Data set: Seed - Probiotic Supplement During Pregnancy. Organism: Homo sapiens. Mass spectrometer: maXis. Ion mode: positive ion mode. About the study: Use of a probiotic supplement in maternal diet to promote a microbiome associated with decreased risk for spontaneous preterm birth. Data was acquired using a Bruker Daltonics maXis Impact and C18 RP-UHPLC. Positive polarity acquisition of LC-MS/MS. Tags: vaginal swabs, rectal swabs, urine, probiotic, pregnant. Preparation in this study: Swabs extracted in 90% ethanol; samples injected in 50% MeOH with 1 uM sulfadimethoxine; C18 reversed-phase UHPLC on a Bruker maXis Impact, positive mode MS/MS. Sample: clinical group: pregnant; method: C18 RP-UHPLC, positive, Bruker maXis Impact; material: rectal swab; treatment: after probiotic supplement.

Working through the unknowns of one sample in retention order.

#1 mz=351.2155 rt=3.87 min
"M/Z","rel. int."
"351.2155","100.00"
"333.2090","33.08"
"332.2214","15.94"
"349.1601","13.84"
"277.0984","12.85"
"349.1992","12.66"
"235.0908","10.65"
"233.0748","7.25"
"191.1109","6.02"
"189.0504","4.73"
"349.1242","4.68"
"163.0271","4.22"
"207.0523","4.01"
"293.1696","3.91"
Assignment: Ion formula probably C18H32NaO5+. This scan alone may not settle the call.

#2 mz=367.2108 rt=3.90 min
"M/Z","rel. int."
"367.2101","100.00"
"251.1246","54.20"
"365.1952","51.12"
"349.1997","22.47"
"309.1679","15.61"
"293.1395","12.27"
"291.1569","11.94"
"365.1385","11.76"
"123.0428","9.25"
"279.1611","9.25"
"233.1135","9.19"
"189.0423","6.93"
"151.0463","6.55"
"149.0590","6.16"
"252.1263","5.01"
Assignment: Ion formula probably C18H32NaO6+.
Peak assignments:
  233.1135 C12H18NaO3+
  251.1246 C12H20NaO4+
  279.1611 C16H23O4+ loss of C2H9NaO2
  293.1395 C14H22NaO5+ loss of C4H10O
  349.1997 C18H30NaO5+ loss of H2O
  367.2101 C18H32NaO6+ precursor

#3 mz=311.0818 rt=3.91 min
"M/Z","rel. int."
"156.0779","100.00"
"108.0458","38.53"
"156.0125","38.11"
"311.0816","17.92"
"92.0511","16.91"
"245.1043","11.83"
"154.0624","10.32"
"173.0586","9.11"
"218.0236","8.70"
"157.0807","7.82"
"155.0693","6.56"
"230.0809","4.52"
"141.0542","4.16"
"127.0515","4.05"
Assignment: [M+H]+ of C12H14N4O4S, probably Sulfadimethoxine, COc1cc(NS(=O)(=O)c2ccc(N)cc2)nc(OC)n1. Likely class: Benzene and substituted derivatives.
Peak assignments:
  108.0458 C6H6NO+
  127.0515 C5H7N2O2+
  141.0542 C7H9O3+
  154.0624 C6H8N3O2+ (piece *Nc1cc(OC)nc(OC)n1)
  156.0125 C6H6NO2S+ (piece *S(=O)(=O)c1ccc(N)cc1)
  156.0779 C6H10N3O2+ (piece *Nc1cc(OC)nc(OC)n1)
  218.0236 C6H8N3O4S+ (piece *S(=O)(=O)Nc1cc(OC)nc(OC)n1)
  245.1043 C12H13N4O2+ loss of H2O2S
  311.0816 C12H15N4O4S+ precursor
Chance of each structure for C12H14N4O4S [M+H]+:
  Sulfadimethoxine, COc1cc(NS(=O)(=O)c2ccc(N)cc2)nc(OC)n1 0.79
  sulphamoprine, COc1cc(OC)nc(NS(=O)(=O)c2ccc(N)cc2)n1 0.09
  Sulfadoxine, COc1ncnc(NS(=O)(=O)c2ccc(N)cc2)c1OC 0.05
  not listed 0.07

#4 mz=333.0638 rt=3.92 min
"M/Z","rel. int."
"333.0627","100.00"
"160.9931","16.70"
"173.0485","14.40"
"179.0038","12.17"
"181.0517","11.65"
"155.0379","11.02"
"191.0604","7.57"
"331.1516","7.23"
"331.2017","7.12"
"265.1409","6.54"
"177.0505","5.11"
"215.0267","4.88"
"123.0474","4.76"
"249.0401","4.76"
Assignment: [M+Na]+ of C12H14N4O4S; best candidate, uncertain: Sulfadimethoxine, COc1cc(NS(=O)(=O)c2ccc(N)cc2)nc(OC)n1. Likely class: Benzene and substituted derivatives. Another ion of the same compound would help confirm this.
Peak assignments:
  123.0474 C4H11O2S+
  333.0627 C12H14N4NaO4S+ precursor

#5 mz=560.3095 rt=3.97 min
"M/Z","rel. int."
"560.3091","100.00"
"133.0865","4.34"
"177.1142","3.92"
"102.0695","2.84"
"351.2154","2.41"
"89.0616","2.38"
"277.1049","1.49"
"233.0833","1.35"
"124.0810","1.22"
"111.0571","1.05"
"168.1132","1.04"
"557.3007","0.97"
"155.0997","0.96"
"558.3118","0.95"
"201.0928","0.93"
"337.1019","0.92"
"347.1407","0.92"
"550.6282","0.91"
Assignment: Ion formula probably C27H46NO11+. This scan alone may not settle the call.
Peak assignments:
  89.0616 C4H9O2+
  133.0865 C6H13O3+
  177.1142 C8H17O4+
  201.0928 C13H13O2+
  351.2154 C20H31O5+
  560.3091 C27H46NO11+ precursor

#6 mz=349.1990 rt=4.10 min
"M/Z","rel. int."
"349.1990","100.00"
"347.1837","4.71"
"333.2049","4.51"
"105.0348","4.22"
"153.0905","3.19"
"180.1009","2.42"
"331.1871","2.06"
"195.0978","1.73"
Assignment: Ion formula probably C18H30NaO5+. Another ion of the same compound would help confirm this.
Peak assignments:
  105.0348 C7H5O+
  195.0978 C9H16NaO3+
  331.1871 C18H28NaO4+ loss of H2O
  349.1990 C18H30NaO5+ precursor

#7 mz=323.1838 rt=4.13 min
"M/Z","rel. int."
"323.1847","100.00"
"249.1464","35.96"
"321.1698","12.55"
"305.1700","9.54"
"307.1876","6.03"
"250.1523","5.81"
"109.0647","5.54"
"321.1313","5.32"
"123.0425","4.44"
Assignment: Ion formula probably C18H27O5+. This scan alone may not settle the call.
Peak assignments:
  109.0647 C7H9O+
  123.0425 C7H7O2+
  249.1464 C15H21O3+ loss of C3H6O2
  323.1847 C18H27O5+ precursor
Chance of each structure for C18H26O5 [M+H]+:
  4-(2,3,4-triethoxyphenyl)hex-3-enoic acid, CCOc1ccc(C(=CCC(=O)O)CC)c(OCC)c1OCC 0.09
  ethyl 2-(4,5-dihydroxy-2-octanoylphenyl)acetate, CCCCCCCC(=O)c1cc(O)c(O)cc1CC(=O)OCC 0.05
  COC(=O)CCc1cc(OC)c(OC)c(OC)c1CC=C(C)C 0.03
  not listed 0.83

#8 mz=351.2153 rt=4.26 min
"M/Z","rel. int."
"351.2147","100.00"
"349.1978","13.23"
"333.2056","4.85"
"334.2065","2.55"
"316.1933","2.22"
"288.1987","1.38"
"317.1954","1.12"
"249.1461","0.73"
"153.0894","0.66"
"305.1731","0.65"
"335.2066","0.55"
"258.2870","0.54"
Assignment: Ion formula probably C18H32NaO5+.

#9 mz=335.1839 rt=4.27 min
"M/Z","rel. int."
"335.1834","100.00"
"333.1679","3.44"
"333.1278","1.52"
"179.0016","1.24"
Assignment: Composition C17H28NaO5+; not identified further. Another ion of the same compound would help confirm this.

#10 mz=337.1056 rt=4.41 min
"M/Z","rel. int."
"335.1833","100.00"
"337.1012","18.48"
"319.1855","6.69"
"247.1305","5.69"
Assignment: Composition C18H18NaO5+; not identified further. Another ion of the same compound would help confirm this. Some main peaks are unassigned, so the spectrum may be mixed.

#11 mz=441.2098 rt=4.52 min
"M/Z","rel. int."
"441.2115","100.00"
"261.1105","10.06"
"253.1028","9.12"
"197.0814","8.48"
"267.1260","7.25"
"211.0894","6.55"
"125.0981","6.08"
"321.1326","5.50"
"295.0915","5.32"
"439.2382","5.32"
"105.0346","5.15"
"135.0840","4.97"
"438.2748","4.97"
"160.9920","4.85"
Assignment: Ion formula probably C20H34NaO9+.
Peak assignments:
  105.0346 C7H5O+
  125.0981 C8H13O+
  160.9920 CH5O9+
  197.0814 C10H13O4+
  253.1028 C11H18NaO5+
  261.1105 C13H18NaO4+
  267.1260 C14H19O5+
  441.2115 C20H34NaO9+ precursor

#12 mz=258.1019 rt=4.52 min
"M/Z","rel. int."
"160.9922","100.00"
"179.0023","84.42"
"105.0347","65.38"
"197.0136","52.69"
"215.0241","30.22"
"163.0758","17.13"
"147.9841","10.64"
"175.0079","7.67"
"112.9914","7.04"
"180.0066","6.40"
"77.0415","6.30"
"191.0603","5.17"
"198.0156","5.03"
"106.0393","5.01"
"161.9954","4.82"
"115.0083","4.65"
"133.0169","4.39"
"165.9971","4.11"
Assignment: Likely metal adduct ion.

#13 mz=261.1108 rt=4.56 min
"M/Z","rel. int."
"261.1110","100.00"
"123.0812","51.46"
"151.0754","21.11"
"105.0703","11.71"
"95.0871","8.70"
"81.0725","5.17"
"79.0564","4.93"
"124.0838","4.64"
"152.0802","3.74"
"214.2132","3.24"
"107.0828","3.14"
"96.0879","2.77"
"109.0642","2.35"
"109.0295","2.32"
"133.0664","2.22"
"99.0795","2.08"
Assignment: Ion formula probably C13H18NaO4+.
Peak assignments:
  95.0871 C7H11+
  99.0795 C6H11O+
  105.0703 C8H9+
  109.0295 C6H5O2+
  123.0812 C8H11O+
  133.0664 C9H9O+
  151.0754 C9H11O2+
  261.1110 C13H18NaO4+ precursor
Chance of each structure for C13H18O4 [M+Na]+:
  CC(C)C(=O)OC1(C)C2CC3CC2C(=O)OC31 0.09
  CC(C)C(=O)OC1(C)C2CC3C(=O)OC1C3C2 0.08
  CC(C)C(=O)OC1C2CCC3C(C2)C(=O)OC31 0.08
  CC(C)C(=O)OC1CC2CC1C1COC(=O)C21 0.05
  not listed 0.70

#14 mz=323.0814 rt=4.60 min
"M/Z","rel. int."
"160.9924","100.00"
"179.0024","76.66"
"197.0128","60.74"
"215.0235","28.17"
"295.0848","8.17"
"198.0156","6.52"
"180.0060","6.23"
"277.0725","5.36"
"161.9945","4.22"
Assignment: Likely metal adduct ion.

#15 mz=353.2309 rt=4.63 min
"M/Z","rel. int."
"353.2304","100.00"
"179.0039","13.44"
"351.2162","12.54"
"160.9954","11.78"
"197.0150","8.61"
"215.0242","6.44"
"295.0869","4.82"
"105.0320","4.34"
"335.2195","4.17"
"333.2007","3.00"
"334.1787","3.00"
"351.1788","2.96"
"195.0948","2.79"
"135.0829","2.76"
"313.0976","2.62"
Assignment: Ion formula probably C18H34NaO5+. This scan alone may not settle the call.

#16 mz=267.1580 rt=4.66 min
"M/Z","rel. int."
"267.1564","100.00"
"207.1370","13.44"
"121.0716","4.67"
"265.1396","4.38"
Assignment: Composition C15H23O4+; not identified further. This scan alone may not settle the call.
Peak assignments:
  207.1370 C13H19O2+ loss of C2H4O2
  267.1564 C15H23O4+ precursor

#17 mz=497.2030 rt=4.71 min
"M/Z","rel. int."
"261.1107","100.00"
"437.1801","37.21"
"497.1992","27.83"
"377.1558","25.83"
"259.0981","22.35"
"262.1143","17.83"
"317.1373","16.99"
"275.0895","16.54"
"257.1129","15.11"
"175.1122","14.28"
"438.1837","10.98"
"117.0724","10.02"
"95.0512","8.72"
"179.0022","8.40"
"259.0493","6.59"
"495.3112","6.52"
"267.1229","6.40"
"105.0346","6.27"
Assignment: Neutral losses: C2H4O2 to 437.1801, C6H12O6 to 317.1373. Low-mass fragments fit 95.0512 C6H7O+. Formula: undetermined. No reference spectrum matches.

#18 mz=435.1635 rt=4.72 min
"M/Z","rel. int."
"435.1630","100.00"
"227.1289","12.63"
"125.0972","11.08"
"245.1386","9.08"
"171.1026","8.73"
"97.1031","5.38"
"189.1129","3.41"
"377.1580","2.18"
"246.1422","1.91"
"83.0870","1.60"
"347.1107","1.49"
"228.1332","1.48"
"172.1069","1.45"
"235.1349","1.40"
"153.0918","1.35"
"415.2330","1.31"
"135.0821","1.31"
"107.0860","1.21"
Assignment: Ion formula probably C20H28NaO9+. This scan alone may not settle the call.
Peak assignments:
  83.0870 C6H11+
  97.1031 C7H13+
  107.0860 C8H11+
  125.0972 C8H13O+
  135.0821 C9H11O+
  153.0918 C9H13O2+
  171.1026 C9H15O3+
  189.1129 C9H17O4+
  227.1289 C12H19O4+
  235.1349 C14H19O3+
  435.1630 C20H28NaO9+ precursor

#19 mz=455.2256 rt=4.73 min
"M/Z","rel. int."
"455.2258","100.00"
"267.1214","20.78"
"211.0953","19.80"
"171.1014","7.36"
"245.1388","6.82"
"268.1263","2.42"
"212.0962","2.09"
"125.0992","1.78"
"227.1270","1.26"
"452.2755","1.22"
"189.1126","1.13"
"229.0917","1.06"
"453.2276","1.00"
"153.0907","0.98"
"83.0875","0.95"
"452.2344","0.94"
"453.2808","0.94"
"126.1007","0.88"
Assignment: Ion formula probably C21H36NaO9+.
Peak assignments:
  83.0875 C6H11+
  189.1126 C9H17O4+
  229.0917 C7H17O8+
  455.2258 C21H36NaO9+ precursor

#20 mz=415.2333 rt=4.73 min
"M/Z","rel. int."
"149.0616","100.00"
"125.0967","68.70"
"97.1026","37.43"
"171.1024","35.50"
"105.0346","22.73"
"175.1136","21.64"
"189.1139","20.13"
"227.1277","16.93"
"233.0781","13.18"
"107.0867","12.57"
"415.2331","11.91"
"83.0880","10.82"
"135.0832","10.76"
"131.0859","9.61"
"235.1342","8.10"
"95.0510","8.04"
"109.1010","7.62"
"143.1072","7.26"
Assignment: Ion formula probably C21H35O8+.
Peak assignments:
  95.0510 C6H7O+
  97.1026 C7H13+
  105.0346 C7H5O+
  107.0867 C8H11+
  109.1010 C8H13+
  125.0967 C8H13O+
  131.0859 C10H11+
  143.1072 C8H15O2+
  149.0616 C9H9O2+
  171.1024 C9H15O3+
  175.1136 C12H15O+
  189.1139 C9H17O4+
  227.1277 C12H19O4+
  235.1342 C14H19O3+
  415.2331 C21H35O8+ precursor

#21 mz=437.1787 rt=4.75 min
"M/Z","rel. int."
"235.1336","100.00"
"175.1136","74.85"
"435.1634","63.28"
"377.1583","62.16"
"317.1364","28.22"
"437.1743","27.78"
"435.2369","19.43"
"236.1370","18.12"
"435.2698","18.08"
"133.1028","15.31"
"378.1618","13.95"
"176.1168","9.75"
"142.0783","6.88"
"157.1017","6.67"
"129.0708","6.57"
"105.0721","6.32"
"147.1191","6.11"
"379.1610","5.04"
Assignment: Likely formula C20H30O9 ([M+Na]+, ion C20H30NaO9+).
Peak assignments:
  129.0708 C10H9+
  133.1028 C10H13+
  157.1017 C12H13+
  175.1136 C12H15O+
  377.1583 C18H26NaO7+ loss of C2H4O2
  437.1743 C20H30NaO9+ precursor
Chance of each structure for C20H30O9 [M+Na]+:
  C=C(CCOC(C)=O)CC1CC(OC(C)=O)C(OC(C)=O)C(CCOC(C)=O)O1 0.07
  C=CC(CC(COC(C)=O)OC(C)=O)OC(C=C)CC(COC(C)=O)OC(C)=O 0.05
  not listed 0.88

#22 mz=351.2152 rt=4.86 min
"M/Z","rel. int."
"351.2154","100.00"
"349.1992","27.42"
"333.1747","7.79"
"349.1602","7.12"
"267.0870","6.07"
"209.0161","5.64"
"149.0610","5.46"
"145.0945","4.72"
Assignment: Ion formula probably C18H32NaO5+. This scan alone may not settle the call.

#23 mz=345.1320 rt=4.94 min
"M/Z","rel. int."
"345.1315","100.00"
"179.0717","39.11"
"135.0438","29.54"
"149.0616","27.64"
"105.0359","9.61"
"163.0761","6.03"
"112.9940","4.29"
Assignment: Formula candidates: C15H25N2O3S2+ (score 0.10, explains 100%). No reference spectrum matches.

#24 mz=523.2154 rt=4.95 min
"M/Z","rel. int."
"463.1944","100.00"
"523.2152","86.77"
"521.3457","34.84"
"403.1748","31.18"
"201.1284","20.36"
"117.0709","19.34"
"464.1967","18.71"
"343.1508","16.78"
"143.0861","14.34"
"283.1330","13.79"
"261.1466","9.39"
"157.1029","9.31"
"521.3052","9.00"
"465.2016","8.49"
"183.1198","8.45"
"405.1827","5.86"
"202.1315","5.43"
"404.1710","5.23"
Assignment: Likely formula C24H36O11 ([M+Na]+, ion C24H36NaO11+).
Peak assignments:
  117.0709 C9H9+
  143.0861 C11H11+
  157.1029 C12H13+
  201.1284 C14H17O+
  343.1508 C18H24NaO5+
  463.1944 C22H32NaO9+ loss of C2H4O2
  523.2152 C24H36NaO11+ precursor

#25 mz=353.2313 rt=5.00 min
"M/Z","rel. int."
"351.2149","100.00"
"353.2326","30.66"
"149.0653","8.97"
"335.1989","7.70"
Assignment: Ion formula probably C18H34NaO5+. This scan alone may not settle the call.
